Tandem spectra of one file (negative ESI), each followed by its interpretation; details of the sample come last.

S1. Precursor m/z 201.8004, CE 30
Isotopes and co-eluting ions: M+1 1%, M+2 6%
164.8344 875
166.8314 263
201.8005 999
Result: Reads as inorganic or metal-containing ion. Elutes at 1.4 min.

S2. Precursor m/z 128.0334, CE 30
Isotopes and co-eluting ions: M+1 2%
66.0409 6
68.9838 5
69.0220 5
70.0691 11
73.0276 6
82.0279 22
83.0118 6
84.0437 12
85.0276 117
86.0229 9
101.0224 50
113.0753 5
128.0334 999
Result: Precursor loses HCN to 101.0224, HNCO to 85.0276, CO2 to 84.0437, CH2O2 to 82.0279. Formula: undetermined. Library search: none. Elutes at 1.4 min.

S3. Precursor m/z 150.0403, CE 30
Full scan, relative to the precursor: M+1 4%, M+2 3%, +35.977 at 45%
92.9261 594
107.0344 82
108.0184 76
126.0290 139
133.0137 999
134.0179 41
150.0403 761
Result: Precursor loses NH3 to 133.0137. Formula: undetermined. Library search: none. Elutes at 1.4 min.

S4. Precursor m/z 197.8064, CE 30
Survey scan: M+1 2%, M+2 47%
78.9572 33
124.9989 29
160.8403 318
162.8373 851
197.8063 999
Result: Reads as inorganic or metal-containing ion. This scan alone may not settle the call. Elutes at 1.4 min.

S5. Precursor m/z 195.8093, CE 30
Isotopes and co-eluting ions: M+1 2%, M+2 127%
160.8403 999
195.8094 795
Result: Reads as inorganic or metal-containing ion. Elutes at 1.4 min.

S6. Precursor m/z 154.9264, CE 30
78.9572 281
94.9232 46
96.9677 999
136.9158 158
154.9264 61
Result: Reads as inorganic or metal-containing ion. Elutes at 1.4 min.

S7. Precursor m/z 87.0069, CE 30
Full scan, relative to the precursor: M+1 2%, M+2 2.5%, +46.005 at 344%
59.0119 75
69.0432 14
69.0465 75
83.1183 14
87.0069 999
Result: Reads as inorganic or metal-containing ion. This scan alone may not settle the call. Elutes at 1.4 min.

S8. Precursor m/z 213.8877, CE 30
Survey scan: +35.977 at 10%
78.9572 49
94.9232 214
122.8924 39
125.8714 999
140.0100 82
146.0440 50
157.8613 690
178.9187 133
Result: Reads as inorganic or metal-containing ion. Elutes at 1.4 min.

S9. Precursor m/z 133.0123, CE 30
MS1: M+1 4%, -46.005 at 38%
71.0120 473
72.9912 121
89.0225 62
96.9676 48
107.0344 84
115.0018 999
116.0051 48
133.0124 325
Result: Precursor loses H2O to 115.0018, C2H4O2 to 72.9912. Formula: undetermined. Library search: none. Elutes at 1.4 min.

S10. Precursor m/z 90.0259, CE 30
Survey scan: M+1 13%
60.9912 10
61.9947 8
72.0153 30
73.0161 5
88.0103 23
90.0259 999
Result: Precursor loses H2O to 72.0153, C2H4 to 61.9947. Formula: undetermined. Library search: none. Elutes at 1.4 min.

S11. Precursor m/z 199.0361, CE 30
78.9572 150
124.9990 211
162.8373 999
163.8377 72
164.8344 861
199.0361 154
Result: Reads as inorganic or metal-containing ion. This scan alone may not settle the call. The spectrum may be mixed. Elutes at 1.4 min.

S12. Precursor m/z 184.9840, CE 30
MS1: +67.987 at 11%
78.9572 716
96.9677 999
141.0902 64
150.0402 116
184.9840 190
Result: Reads as inorganic or metal-containing ion. Elutes at 1.4 min.

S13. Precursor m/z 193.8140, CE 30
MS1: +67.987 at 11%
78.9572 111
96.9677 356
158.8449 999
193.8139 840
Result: Reads as inorganic or metal-containing ion. Elutes at 1.4 min.

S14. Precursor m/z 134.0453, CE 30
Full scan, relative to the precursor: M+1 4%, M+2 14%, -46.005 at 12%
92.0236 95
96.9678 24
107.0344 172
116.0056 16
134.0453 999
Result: Ion formula C4H8NO4-; adduct and structure open. This scan alone may not settle the call. Elutes at 1.5 min.
Annotated peaks: 107.0344: C3H7O4- | 134.0453: C4H8NO4- (precursor)

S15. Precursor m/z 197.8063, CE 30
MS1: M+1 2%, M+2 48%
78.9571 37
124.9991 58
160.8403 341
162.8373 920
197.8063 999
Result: Reads as inorganic or metal-containing ion. This scan alone may not settle the call. Elutes at 1.5 min.

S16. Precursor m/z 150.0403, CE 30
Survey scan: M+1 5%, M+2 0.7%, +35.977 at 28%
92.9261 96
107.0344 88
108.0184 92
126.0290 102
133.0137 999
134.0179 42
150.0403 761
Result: Precursor loses NH3 to 133.0137. Formula: undetermined. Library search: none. Elutes at 1.5 min.

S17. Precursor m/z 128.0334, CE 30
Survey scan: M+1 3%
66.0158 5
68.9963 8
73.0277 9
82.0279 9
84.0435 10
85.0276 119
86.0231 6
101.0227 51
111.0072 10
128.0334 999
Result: Precursor loses HCN to 101.0227, HNCO to 85.0276. Formula: undetermined. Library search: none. Elutes at 1.5 min.

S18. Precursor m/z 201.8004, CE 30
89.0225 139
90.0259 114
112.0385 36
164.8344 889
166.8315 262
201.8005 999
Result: Reads as inorganic or metal-containing ion. This scan alone may not settle the call. The spectrum may be mixed. Elutes at 1.5 min.

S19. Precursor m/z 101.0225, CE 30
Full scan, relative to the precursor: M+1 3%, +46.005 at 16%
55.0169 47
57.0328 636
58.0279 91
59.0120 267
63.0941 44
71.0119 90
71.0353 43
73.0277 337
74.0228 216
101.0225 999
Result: Precursor loses CO to 73.0277, CH2O to 71.0119, C2H2O to 59.0120, CO2 to 57.0328. Formula: undetermined. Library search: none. Elutes at 1.5 min.

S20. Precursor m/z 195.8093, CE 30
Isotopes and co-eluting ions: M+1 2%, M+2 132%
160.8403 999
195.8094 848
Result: Reads as inorganic or metal-containing ion. Elutes at 1.5 min.

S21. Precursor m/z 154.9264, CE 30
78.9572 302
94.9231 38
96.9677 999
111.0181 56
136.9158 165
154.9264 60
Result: Reads as inorganic or metal-containing ion. Elutes at 1.5 min.

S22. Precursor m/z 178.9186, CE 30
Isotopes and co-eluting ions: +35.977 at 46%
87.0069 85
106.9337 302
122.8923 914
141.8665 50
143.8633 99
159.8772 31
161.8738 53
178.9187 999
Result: Reads as inorganic or metal-containing ion. Elutes at 1.5 min.

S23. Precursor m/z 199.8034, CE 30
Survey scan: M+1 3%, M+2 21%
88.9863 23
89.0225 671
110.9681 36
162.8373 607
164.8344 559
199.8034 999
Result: Reads as inorganic or metal-containing ion. Elutes at 1.5 min.

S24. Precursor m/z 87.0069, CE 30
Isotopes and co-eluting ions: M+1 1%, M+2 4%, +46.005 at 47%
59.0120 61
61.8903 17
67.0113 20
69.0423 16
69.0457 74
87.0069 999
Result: Reads as inorganic or metal-containing ion. This scan alone may not settle the call. Elutes at 1.5 min.

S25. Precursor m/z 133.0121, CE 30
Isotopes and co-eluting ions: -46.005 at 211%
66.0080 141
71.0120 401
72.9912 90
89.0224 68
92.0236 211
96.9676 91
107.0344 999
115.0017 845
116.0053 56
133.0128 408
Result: Ion formula C4H5O5-; adduct and structure open. Elutes at 1.5 min.

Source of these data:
Organism or sample type: Homo sapiens
Sample: method: negative mode, HSS T3 reversed phase; material: colorectal cancer cells; time: 72 h pyruvate deprivation; treatment: nicotinamide 10 mM for 6 h, then pyruvate deprivation; strain: RKO; genotype: SIRT3 knockdown (shSIRT3)
Study: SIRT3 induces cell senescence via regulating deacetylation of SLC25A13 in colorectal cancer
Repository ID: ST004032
